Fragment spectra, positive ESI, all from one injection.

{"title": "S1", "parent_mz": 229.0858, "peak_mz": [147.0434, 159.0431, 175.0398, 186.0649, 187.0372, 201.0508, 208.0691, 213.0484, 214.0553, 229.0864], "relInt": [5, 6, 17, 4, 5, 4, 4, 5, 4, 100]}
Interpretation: Composition C14H13O3+; not identified further. Eluted at 593 s.

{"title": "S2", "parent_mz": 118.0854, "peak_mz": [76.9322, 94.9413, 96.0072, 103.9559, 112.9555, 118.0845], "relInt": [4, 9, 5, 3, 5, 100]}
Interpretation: Best ion formula, uncertain: C5H12NO2+. Eluted at 591 s.

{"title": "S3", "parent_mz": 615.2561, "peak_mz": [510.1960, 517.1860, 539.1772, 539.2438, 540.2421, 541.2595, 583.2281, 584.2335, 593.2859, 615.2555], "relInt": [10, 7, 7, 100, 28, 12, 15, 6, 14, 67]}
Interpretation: Best ion formula, uncertain: C34H40NaO9+. Eluted at 595 s.
Peak formulas, by exact mass: 539.2438 C34H35O6+; 541.2595 C34H37O6+; 583.2281 C33H36NaO8+; 615.2555 precursor

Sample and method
Species: Citrus sinensis
Mass spectrometer: maXis 4G
Preparation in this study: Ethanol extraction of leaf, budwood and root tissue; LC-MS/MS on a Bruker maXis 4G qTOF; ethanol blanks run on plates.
Material: Budwood
Extract: ethanol
Disease rating: 2
Strain: Ruby Red scion
Genotype: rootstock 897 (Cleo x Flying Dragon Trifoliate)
Setting: orchard grove
Health: Survivor
Title: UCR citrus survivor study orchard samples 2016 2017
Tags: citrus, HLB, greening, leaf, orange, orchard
